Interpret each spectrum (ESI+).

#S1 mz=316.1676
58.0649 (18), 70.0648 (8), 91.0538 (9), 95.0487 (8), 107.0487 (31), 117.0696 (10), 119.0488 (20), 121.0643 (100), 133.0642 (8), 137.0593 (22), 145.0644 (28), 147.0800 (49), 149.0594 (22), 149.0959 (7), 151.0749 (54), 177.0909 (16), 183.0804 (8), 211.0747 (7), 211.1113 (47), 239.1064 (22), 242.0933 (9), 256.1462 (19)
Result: Precursor loses C2H4O2 to 256.1462. Low-mass fragments fit 149.0959 C10H13O+, 121.0643 C8H9O+, 117.0696 C9H9+, 107.0487 C7H7O+, 95.0487 C6H7O+, 91.0538 C7H7+, 70.0648 C4H8N+, 58.0649 C3H8N+. Tentative formulas, best first: C15H27NO4P+ (score 0.14, explains 100%). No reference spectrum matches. Retention 4.6 min.

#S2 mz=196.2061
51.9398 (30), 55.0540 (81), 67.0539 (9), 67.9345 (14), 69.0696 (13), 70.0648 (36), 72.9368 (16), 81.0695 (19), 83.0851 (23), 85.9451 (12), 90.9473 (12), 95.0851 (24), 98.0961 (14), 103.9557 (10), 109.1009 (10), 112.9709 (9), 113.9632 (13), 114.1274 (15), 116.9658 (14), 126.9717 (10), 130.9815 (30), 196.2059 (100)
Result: Likely formula C13H25N ([M+H]+, ion C13H26N+). Estimated probability 0.78. Retention 4.8 min.
Peak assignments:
  m/z 196.2059 precursor
  m/z 114.1274 C7H16N+ (C6H10 lost)
  m/z 109.1009 C8H13+ (C5H13N lost)
  m/z 98.0961 C6H12N+ (C7H14 lost)
  m/z 95.0851 C7H11+
  m/z 83.0851 C6H11+
  m/z 81.0695 C6H9+
  m/z 70.0648 C4H8N+
  m/z 69.0696 C5H9+
  m/z 67.0539 C5H7+
  m/z 55.0540 C4H7+

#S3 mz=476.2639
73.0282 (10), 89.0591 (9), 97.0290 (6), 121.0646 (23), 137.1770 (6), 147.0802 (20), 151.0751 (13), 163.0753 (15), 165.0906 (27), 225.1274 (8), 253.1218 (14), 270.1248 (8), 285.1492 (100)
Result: Low-mass fragments fit 151.0751 C9H11O2+, 121.0646 C8H9O+, 89.0591 C4H9O2+, 73.0282 C3H5O2+. Formula: undetermined. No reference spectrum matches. Retention 4.9 min.

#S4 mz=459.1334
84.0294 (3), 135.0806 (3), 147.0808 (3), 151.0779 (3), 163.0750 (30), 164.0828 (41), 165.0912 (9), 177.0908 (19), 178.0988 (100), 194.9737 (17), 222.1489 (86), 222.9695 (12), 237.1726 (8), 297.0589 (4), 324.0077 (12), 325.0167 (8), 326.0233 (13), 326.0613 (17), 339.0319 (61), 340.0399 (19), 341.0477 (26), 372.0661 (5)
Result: Low-mass fragments fit 165.0912 C10H13O2+. Tentative formulas, best first: C21H23N4O6S+ (score 0.42, explains 98%). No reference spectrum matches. Retention 5.0 min.

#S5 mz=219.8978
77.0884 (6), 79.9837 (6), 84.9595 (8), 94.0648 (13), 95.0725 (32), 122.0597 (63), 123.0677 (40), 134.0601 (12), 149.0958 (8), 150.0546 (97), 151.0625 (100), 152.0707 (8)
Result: Formula: undetermined. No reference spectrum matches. Retention 5.1 min.

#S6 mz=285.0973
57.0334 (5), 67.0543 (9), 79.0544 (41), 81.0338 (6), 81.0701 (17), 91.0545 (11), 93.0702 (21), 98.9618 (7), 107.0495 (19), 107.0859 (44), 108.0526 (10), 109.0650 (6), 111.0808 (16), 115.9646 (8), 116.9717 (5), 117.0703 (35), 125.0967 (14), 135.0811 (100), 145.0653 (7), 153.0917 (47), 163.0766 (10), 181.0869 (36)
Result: Composition C13H17O7+; not identified further. Estimated probability 0.99. Retention 5.3 min.
Peak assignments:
  m/z 145.0653 C10H9O+
  m/z 125.0967 C8H13O+
  m/z 117.0703 C9H9+
  m/z 111.0808 C7H11O+
  m/z 109.0650 C7H9O+
  m/z 107.0859 C8H11+
  m/z 107.0495 C7H7O+
  m/z 93.0702 C7H9+
  m/z 91.0545 C7H7+
  m/z 81.0701 C6H9+
  m/z 81.0338 C5H5O+
  m/z 79.0544 C6H7+
  m/z 67.0543 C5H7+
  m/z 57.0334 C3H5O+

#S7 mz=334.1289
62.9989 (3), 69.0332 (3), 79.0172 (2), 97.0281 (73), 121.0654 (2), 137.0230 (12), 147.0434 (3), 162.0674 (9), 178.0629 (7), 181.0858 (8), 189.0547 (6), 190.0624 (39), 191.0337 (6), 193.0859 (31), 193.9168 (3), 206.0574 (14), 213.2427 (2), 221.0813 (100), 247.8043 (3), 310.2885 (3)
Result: Composition C17H20NO6+; not identified further. Estimated probability 1.00. Retention 6.1 min.
Peak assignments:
  m/z 206.0574 C11H10O4+•
  m/z 193.0859 C11H13O3+
  m/z 191.0337 C10H7O4+
  m/z 190.0624 C11H10O3+•
  m/z 189.0547 C11H9O3+
  m/z 181.0858 C10H13O3+
  m/z 137.0230 C7H5O3+
  m/z 97.0281 C5H5O2+

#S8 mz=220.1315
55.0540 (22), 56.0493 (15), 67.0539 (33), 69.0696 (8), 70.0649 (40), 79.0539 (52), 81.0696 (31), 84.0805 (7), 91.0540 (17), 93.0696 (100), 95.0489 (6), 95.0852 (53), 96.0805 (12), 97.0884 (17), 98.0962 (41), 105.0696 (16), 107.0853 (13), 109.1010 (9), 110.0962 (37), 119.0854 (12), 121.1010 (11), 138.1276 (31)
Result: Tentative composition C11H19NNaO2+. This ion alone may not settle the call. Estimated probability 0.53. Retention 6.1 min.
Peak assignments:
  m/z 138.1276 C9H16N+ (C2H3NaO2 lost)
  m/z 121.1010 C9H13+ (C2H6NNaO2 lost)
  m/z 119.0854 C9H11+
  m/z 110.0962 C7H12N+
  m/z 109.1010 C8H13+
  m/z 107.0853 C8H11+
  m/z 105.0696 C8H9+
  m/z 98.0962 C6H12N+
  m/z 96.0805 C6H10N+
  m/z 95.0852 C7H11+
  m/z 95.0489 C6H7O+
  m/z 93.0696 C7H9+
  m/z 91.0540 C7H7+
  m/z 84.0805 C5H10N+
  m/z 81.0696 C6H9+
  m/z 79.0539 C6H7+
  m/z 70.0649 C4H8N+
  m/z 69.0696 C5H9+
  m/z 67.0539 C5H7+
  m/z 56.0493 C3H6N+
  m/z 55.0540 C4H7+

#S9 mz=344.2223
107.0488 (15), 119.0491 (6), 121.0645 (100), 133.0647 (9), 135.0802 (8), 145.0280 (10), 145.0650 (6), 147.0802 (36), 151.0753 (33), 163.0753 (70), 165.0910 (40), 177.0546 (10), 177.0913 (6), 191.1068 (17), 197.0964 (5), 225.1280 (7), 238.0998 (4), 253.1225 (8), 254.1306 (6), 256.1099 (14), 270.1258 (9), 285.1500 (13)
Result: Tentative composition C21H30NO3+. Estimated probability 0.64. Retention 6.3 min.
Peak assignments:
  m/z 197.0964 C14H13O+
  m/z 191.1068 C12H15O2+
  m/z 177.0913 C11H13O2+
  m/z 177.0546 C10H9O3+
  m/z 165.0910 C10H13O2+
  m/z 163.0753 C10H11O2+
  m/z 151.0753 C9H11O2+
  m/z 147.0802 C10H11O+
  m/z 145.0650 C10H9O+
  m/z 145.0280 C9H5O2+
  m/z 135.0802 C9H11O+
  m/z 133.0647 C9H9O+
  m/z 121.0645 C8H9O+
  m/z 119.0491 C8H7O+
  m/z 107.0488 C7H7O+

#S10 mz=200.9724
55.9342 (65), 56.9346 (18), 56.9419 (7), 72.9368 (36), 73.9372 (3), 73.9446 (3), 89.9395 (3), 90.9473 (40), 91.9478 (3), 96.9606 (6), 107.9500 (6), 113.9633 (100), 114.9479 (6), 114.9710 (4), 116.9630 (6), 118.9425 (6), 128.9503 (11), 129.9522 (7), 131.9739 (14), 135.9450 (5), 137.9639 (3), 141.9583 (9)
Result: Likely inorganic or metal-containing ion. Estimated probability 0.80. Retention 6.5 min.

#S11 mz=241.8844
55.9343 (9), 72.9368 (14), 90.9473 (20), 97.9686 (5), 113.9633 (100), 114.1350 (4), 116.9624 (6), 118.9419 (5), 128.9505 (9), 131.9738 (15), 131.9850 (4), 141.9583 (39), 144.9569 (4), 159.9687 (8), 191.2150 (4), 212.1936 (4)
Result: Likely inorganic or metal-containing ion. Estimated probability 0.80. Retention 6.6 min.

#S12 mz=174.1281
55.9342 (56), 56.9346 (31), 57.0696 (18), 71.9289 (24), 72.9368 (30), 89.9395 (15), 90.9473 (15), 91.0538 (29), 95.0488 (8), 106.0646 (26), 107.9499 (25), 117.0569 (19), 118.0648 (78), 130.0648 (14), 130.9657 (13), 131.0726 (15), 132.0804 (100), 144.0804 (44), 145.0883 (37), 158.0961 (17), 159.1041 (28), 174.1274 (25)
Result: Likely formula C12H15N ([M+H]+, ion C12H16N+). Estimated probability 0.80. Retention 6.7 min.
Peak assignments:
  m/z 174.1274 precursor
  m/z 159.1041 C11H13N+•
  m/z 158.0961 C11H12N+ (CH4 lost)
  m/z 145.0883 C10H11N+•
  m/z 144.0804 C10H10N+ (C2H6 lost)
  m/z 132.0804 C9H10N+ (C3H6 lost)
  m/z 131.0726 C9H9N+•
  m/z 130.0648 C9H8N+ (C3H8 lost)
  m/z 118.0648 C8H8N+ (C4H8 lost)
  m/z 117.0569 C8H7N+•
  m/z 106.0646 C7H8N+ (C5H8 lost)
  m/z 91.0538 C7H7+ (C5H9N lost)
  m/z 57.0696 C4H9+
Possible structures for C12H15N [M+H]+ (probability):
  2,2,4-Trimethyl-1,2-dihydroquinoline, CC1=CC(C)(C)Nc2ccccc21 (45%)
  2,2,3-trimethyl-1H-quinoline, CC1=Cc2ccccc2NC1(C)C (6%)
  not listed (49%)

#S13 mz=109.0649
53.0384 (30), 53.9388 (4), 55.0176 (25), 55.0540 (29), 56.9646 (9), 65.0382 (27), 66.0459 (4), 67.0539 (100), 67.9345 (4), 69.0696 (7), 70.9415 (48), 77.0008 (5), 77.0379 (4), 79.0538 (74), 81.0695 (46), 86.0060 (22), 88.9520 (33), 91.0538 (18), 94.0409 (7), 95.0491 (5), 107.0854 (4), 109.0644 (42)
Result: Likely formula C7H8O ([M+H]+, ion C7H9O+). Estimated probability 0.84. Retention 6.7 min.
Peak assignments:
  m/z 109.0644 precursor
  m/z 95.0491 C6H7O+ (CH2 lost)
  m/z 91.0538 C7H7+ (H2O lost)
  m/z 81.0695 C6H9+ (CO lost)
  m/z 79.0538 C6H7+ (CH2O lost)
  m/z 77.0379 C6H5+ (CH4O lost)
  m/z 67.0539 C5H7+ (C2H2O lost)
  m/z 65.0382 C5H5+ (C2H4O lost)
  m/z 55.0540 C4H7+ (C3H2O lost)
  m/z 55.0176 C3H3O+ (C4H6 lost)
  m/z 53.0384 C4H5+ (C3H4O lost)

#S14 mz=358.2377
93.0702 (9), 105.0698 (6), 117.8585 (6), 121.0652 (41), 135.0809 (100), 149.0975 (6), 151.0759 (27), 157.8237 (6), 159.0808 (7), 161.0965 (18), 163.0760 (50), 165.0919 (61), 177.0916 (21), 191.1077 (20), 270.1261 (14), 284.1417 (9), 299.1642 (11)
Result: Precursor loses C3H9N to 299.1642. Low-mass fragments fit 105.0698 C8H9+, 93.0702 C7H9+. Formula: undetermined. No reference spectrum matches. Retention 6.8 min.

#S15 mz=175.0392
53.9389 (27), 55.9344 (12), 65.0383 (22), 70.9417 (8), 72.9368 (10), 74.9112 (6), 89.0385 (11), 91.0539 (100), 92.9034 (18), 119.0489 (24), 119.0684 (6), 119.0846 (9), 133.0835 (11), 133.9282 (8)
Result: Tentative composition C10H7O3+. Possibly formed in the source. Estimated probability 0.87. Retention 6.8 min.
Peak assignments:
  m/z 119.0489 C8H7O+ (C2O2 lost)
  m/z 91.0539 C7H7+ (C3O3 lost)
  m/z 89.0385 C7H5+ (C3H2O3 lost)

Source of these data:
Source: Piper fimbriulatum
Sample: method: Orbitrap ID-X, LC-MS/MS
Study: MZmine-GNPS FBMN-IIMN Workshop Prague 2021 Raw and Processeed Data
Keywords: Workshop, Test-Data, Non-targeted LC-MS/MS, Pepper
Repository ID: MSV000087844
